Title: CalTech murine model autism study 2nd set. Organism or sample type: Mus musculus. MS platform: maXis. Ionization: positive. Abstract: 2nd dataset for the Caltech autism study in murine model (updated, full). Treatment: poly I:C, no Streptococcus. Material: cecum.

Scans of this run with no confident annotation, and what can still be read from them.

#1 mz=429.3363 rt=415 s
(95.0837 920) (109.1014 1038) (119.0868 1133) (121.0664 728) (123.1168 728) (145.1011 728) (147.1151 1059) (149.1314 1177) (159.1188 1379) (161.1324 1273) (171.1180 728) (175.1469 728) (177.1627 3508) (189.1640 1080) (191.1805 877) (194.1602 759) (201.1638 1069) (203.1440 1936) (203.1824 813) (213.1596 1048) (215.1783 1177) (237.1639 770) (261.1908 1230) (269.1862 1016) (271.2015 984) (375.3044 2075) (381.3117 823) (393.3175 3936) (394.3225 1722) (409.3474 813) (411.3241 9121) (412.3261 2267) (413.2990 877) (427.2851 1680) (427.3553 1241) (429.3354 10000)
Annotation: Ion formula C28H45O3+; adduct and structure open.

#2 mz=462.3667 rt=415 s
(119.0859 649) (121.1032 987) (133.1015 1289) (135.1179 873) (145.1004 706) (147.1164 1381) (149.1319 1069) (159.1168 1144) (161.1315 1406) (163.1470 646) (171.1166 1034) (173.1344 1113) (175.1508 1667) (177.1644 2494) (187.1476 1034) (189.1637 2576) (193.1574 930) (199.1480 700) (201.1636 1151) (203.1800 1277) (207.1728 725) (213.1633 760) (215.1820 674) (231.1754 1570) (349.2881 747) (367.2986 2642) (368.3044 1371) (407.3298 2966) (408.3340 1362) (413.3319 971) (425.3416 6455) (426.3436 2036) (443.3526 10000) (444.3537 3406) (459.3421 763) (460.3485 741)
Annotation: Low-mass fragments fit 171.1166 C13H15+, 159.1168 C12H15+, 147.1164 C11H15+, 133.1015 C10H13+, 119.0859 C9H11+.

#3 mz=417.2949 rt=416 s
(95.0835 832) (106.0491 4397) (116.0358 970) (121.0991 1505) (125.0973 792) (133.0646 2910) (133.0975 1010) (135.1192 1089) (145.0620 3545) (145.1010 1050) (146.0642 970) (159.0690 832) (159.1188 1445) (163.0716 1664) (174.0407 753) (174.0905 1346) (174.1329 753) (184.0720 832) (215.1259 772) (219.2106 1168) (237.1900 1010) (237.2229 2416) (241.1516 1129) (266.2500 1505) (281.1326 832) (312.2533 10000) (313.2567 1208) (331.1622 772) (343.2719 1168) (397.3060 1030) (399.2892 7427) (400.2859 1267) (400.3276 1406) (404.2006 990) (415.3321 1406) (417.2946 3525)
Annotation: Ion formula C21H41N2O6+; adduct and structure open. This scan alone may not settle the call.

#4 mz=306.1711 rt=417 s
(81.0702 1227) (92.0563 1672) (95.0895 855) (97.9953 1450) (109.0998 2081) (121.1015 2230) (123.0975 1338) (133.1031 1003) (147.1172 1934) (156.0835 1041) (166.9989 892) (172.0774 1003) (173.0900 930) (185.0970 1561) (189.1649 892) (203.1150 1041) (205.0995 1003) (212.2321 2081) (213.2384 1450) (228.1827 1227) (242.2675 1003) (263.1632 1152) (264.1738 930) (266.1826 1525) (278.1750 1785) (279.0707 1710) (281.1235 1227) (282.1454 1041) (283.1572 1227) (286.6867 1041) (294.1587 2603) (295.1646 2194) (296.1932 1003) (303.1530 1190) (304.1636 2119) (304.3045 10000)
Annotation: Low-mass fragments fit 147.1172 C11H15+, 121.1015 C9H13+, 81.0702 C6H9+.

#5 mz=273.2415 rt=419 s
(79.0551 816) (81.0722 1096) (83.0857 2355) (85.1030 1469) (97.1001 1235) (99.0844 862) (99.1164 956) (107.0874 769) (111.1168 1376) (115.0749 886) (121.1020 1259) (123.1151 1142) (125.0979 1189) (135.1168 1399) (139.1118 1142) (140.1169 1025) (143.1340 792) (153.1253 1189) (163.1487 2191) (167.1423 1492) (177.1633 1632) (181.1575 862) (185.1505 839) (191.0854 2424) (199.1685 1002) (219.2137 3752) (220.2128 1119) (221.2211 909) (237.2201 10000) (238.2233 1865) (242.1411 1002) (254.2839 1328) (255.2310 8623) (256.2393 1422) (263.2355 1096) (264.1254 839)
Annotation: Ion formula C16H33O3+; adduct and structure open.

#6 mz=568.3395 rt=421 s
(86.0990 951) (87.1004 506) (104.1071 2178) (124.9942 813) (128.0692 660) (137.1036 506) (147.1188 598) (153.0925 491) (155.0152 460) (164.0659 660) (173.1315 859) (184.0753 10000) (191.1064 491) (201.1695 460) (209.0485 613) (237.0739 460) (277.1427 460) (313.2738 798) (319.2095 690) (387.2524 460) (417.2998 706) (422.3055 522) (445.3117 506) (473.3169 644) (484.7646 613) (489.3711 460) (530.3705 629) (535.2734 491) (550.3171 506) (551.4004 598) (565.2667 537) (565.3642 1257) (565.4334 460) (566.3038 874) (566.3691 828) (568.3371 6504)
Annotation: A weak lead: LPC 22:6, C30H50NO7P, [M+H]+. Estimated probability 0.65.
Peak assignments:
m/z 568.3371 C30H51NO7P+ precursor
m/z 473.3169 C29H46O3P+ (CH5NO4 lost)
m/z 422.3055 C28H40NO2+
m/z 417.2998 C26H41O4+
m/z 387.2524 C24H35O4+
m/z 313.2738 C19H37O3+
m/z 277.1427 C16H21O4+
m/z 191.1064 C12H15O2+
m/z 184.0753 C12H10NO+
m/z 173.1315 C13H17+
m/z 104.1071 C5H14NO+

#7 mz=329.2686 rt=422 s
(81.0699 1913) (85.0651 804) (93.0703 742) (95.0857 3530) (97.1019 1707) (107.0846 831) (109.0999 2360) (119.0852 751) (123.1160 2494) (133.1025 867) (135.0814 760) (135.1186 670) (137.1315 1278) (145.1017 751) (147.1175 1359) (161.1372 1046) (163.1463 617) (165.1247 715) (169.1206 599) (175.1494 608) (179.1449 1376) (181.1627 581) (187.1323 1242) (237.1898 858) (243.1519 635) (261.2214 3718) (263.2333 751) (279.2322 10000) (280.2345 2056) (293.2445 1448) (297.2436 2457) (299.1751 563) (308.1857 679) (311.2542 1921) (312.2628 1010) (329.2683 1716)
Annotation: C19H37O4+; most likely C19H36O4 as [M+H]+. No structure assigned. This scan alone may not settle the call. Estimated probability 0.85.
Peak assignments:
m/z 329.2683 C19H37O4+ precursor
m/z 279.2322 C18H31O2+ (CH6O2 lost)
m/z 261.2214 C18H29O+ (CH8O3 lost)
m/z 187.1323 C10H19O3+
m/z 147.1175 C11H15+
m/z 145.1017 C11H13+
m/z 135.0814 C9H11O+
m/z 123.1160 C9H15+
m/z 119.0852 C9H11+
m/z 107.0846 C8H11+
m/z 97.1019 C7H13+
m/z 95.0857 C7H11+
m/z 93.0703 C7H9+
m/z 85.0651 C5H9O+
m/z 81.0699 C6H9+

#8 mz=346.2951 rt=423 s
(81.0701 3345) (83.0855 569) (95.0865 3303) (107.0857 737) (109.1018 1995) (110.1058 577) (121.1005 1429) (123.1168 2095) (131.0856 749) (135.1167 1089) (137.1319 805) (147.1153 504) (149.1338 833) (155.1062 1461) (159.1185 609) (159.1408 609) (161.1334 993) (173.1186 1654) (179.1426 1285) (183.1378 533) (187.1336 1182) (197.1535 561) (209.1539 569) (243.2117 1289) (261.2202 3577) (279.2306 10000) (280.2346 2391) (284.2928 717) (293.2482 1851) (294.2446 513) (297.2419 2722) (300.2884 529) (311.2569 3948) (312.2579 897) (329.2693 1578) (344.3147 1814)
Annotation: C19H40NO4+; most likely C19H36O4 as [M+NH4]+. No structure assigned.
